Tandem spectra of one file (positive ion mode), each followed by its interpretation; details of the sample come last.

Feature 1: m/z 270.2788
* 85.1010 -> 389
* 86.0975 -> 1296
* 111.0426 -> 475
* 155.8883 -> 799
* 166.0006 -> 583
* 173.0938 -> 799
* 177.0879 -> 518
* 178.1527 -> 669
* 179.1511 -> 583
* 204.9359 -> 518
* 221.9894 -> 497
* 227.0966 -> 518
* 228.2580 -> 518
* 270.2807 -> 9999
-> Tentative composition C17H36NO+. It comes off at 410 s.

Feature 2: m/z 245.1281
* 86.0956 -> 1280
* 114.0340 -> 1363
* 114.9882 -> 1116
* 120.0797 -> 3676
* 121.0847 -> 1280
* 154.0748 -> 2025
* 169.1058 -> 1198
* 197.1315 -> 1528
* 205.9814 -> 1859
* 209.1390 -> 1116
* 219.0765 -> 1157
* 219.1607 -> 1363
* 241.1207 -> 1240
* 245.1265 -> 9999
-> Ion C14H17N2O2+, likely [M+H]+ of C14H16N2O2; structure open. It comes off at 295 s.

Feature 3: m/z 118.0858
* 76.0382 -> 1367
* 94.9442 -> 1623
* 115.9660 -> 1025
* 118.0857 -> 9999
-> Tentative composition C5H12NO2+. It comes off at 304 s.

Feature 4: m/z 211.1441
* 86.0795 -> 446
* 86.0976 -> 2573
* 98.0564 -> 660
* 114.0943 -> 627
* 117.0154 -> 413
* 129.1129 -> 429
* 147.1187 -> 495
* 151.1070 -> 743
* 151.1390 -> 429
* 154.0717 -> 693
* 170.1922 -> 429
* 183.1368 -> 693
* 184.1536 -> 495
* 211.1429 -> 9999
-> Ion C11H19N2O2+, likely [M+H]+ of C11H18N2O2; structure open. It comes off at 463 s.

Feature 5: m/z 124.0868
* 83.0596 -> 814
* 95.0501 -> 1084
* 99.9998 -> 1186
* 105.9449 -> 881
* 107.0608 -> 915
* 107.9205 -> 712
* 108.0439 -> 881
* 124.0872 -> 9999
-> The ion is C6H10N3+. It comes off at 342 s.

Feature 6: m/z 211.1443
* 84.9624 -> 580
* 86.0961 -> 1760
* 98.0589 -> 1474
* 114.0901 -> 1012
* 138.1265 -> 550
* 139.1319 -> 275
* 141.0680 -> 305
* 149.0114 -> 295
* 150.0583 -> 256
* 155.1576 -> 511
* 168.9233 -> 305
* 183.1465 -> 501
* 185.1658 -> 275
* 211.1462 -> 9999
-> By mass alone: 86.0961 C5H12N+. Commonly read as 86.0961 (leucine or isoleucine immonium), though other structures fit. Ranked ion formulas (unconfirmed): C11H19N2O2+, score 0.32. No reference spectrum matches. It comes off at 371 s.

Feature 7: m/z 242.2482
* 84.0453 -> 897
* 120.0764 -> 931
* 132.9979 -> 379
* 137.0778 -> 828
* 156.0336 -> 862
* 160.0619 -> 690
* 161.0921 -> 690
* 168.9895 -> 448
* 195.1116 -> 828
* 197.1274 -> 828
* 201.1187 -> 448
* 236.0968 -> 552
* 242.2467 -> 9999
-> Tentative composition C15H32NO+. This scan alone may not settle the call. It comes off at 360 s.

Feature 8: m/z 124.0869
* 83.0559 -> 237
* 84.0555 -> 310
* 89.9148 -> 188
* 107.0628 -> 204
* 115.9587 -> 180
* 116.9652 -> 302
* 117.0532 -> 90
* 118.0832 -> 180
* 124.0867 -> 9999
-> Ion C6H10N3+, likely [M+H]+ of C6H9N3; structure open. It comes off at 473 s.

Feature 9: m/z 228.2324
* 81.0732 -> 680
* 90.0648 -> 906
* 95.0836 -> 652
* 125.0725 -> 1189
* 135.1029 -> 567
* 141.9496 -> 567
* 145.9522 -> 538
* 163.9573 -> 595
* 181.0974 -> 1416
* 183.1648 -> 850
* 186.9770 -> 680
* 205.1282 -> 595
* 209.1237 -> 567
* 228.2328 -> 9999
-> Tentative composition C14H30NO+. This scan alone may not settle the call. It comes off at 380 s.

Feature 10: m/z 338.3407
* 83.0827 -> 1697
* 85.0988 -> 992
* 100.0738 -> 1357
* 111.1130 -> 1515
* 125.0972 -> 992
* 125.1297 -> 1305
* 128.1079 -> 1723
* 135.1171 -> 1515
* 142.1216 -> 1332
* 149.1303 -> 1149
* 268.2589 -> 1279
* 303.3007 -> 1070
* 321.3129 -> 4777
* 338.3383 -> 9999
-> Losses from the precursor: NH3 to 321.3129. By mass alone: 135.1171 C10H15+, 128.1079 C7H14NO+, 125.0972 C8H13O+. No confident formula. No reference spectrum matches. It comes off at 468 s.

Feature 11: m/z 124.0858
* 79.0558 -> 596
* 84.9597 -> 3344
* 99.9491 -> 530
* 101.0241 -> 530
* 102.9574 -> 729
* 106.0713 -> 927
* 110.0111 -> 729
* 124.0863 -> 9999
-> Tentative composition C6H10N3+. This scan alone may not settle the call. It comes off at 291 s.

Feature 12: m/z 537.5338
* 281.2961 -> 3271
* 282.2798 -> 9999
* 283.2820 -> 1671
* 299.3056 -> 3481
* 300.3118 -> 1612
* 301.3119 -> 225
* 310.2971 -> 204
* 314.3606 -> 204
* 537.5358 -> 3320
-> [M+H]+ of C34H68N2O2; a weak lead is N-[2-(hexadecanoylamino)ethyl]hexadecanamide, CCCCCCCCCCCCCCCC(=O)NCCNC(=O)CCCCCCCCCCCCCCC or something close to it. Class: Fatty Acyls. Estimated probability 0.67. It comes off at 449 s.
Peaks:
- m/z 281.2961 C18H37N2+
- m/z 282.2798 C18H36NO+
- m/z 299.3056 C18H39N2O+
- m/z 537.5358 precursor
Candidates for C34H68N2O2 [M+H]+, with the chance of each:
- N-[2-(hexadecanoylamino)ethyl]hexadecanamide, CCCCCCCCCCCCCCCC(=O)NCCNC(=O)CCCCCCCCCCCCCCC 0.67
- something else 0.33

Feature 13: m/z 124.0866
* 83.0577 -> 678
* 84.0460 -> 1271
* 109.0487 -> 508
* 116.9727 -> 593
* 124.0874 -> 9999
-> Tentative composition C6H10N3+. It comes off at 372 s.

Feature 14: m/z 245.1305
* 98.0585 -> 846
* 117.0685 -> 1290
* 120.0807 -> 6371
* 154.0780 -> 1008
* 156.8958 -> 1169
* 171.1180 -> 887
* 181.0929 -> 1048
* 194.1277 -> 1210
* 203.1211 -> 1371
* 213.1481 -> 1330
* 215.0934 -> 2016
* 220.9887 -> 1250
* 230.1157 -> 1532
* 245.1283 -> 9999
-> Tentative composition C14H17N2O2+. This scan alone may not settle the call. It comes off at 361 s.

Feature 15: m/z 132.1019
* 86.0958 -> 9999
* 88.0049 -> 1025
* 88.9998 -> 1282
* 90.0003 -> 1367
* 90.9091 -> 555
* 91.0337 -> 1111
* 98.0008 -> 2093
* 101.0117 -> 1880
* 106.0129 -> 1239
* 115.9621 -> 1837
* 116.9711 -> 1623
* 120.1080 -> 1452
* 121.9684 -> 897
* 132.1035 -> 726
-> Ion C6H14NO2+, likely [M+H]+ of C6H13NO2; structure open. Much of the strong signal is not assigned to this ion. It comes off at 458 s.

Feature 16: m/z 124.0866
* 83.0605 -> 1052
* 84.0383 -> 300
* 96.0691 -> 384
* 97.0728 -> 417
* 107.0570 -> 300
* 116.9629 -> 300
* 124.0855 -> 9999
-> The ion is C6H10N3+. This scan alone may not settle the call. Estimated probability 0.98. It comes off at 451 s.
Peaks:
- m/z 83.0605 C4H7N2+ (C2H3N lost)
- m/z 124.0855 precursor

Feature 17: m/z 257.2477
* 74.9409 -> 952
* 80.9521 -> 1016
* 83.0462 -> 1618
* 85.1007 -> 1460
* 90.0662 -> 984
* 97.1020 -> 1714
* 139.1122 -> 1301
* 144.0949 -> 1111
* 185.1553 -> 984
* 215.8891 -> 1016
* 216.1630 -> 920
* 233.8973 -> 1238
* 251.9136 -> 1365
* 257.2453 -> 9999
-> Tentative composition C16H33O2+. It comes off at 403 s.

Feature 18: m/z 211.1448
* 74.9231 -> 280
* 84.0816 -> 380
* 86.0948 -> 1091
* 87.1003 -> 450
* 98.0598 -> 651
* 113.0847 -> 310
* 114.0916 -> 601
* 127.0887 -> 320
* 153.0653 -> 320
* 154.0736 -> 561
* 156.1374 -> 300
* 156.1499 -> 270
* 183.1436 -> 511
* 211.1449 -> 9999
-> The ion is C11H19N2O2+. It comes off at 397 s.

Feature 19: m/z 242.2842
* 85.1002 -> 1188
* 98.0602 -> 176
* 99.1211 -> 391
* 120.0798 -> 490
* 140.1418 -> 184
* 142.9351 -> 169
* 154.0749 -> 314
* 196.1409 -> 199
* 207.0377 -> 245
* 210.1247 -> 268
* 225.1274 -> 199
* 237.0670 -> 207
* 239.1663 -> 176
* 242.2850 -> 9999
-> The ion is C16H36N+. It comes off at 272 s.

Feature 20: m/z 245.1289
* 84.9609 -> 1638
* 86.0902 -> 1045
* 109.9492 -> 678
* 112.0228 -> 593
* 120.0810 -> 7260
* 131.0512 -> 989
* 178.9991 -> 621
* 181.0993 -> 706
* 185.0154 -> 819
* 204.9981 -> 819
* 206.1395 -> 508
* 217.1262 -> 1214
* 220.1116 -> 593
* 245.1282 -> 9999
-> Ion C14H17N2O2+, likely [M+H]+ of C14H16N2O2; structure open. Estimated probability 0.79. It comes off at 265 s.
Peaks:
- m/z 120.0810 C8H10N+
- m/z 245.1282 precursor
Candidates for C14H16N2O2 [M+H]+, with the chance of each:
- cyclo(L-Phe-D-Pro), O=C1NC(Cc2ccccc2)C(=O)N2CCCC12 0.34
- something else 0.66

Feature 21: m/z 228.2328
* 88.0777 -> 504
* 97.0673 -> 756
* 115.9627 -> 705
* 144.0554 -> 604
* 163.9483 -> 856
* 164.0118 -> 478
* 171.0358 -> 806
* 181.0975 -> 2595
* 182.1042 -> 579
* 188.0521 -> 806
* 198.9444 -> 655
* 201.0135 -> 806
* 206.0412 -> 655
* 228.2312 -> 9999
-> Tentative composition C14H30NO+. This scan alone may not settle the call. It comes off at 318 s.

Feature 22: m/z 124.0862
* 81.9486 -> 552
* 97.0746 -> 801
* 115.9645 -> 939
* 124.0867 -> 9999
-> The ion is C6H10N3+. This scan alone may not settle the call. It comes off at 403 s.

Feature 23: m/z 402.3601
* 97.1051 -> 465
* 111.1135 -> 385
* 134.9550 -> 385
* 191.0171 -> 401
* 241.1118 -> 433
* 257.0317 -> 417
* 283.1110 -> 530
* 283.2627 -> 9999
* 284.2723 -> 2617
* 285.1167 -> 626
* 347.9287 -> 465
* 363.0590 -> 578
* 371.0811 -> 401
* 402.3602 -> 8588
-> [M]+ of C23H48NO4; a weak lead is 2-hexadecanoyloxyethyl-bis(2-hydroxyethyl)-methylazanium, CCCCCCCCCCCCCCCC(=O)OCC[N+](C)(CCO)CCO or something close to it. This scan alone may not settle the call. Estimated probability 0.63. It comes off at 285 s.
Peaks:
- m/z 283.2627 C18H35O2+
- m/z 402.3602 precursor
Candidates, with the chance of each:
- 2-hexadecanoyloxyethyl-bis(2-hydroxyethyl)-methylazanium, CCCCCCCCCCCCCCCC(=O)OCC[N+](C)(CCO)CCO as [M]+ 0.63
- 2-[2-[2-(methylamino)ethoxy]ethoxy]ethyl hexadecanoate, CCCCCCCCCCCCCCCC(=O)OCCOCCOCCNC as [M+H]+ 0.03
- something else 0.34

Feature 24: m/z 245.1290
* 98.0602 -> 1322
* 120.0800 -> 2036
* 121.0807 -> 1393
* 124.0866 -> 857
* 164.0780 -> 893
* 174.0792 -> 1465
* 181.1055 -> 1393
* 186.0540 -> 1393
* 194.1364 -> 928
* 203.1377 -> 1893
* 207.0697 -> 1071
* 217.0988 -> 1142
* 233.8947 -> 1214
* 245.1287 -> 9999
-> Tentative composition C14H17N2O2+. It comes off at 428 s.

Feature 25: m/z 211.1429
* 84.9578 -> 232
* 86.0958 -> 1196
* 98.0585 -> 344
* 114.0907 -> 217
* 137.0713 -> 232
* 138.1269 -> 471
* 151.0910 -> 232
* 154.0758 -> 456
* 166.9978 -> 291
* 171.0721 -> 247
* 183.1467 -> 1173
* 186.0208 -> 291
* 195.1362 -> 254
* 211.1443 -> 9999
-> Tentative composition C11H19N2O2+. It comes off at 297 s.

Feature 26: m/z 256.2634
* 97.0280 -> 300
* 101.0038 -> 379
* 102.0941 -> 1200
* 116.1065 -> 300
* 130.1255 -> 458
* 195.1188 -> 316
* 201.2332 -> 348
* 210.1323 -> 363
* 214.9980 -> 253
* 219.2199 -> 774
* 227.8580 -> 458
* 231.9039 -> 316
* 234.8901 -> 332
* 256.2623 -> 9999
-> Tentative composition C16H34NO+. This scan alone may not settle the call. It comes off at 368 s.

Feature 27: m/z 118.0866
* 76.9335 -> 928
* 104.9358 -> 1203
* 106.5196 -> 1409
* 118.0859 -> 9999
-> Tentative composition C5H12NO2+. It comes off at 347 s.

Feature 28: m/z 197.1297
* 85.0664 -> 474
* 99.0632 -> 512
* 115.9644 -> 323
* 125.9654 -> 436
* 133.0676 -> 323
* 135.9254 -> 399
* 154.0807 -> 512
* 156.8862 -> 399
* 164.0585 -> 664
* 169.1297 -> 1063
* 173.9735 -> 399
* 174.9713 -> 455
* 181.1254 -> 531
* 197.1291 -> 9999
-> Tentative composition C10H17N2O2+. This scan alone may not settle the call. It comes off at 414 s.

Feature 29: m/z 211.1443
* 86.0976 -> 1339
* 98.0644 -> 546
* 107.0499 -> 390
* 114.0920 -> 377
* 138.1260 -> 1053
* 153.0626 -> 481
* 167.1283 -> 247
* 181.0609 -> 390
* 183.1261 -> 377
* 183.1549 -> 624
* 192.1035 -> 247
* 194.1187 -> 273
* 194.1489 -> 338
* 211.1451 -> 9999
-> The ion is C11H19N2O2+. It comes off at 433 s.

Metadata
Source given for the study: Homo sapiens
MS platform: maXis
Study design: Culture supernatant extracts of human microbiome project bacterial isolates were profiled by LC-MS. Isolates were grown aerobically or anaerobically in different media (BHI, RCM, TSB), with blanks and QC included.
Strain: Bifidobacterium breve EX336960VC18
Medium: tryptic soy broth
Extract: SPE, 100% methanol elution
Setting: anaerobic
Method: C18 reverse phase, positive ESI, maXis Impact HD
Material: culture supernatant
Project: HMP cultures full set
Keywords: bacteria, cultures, gut
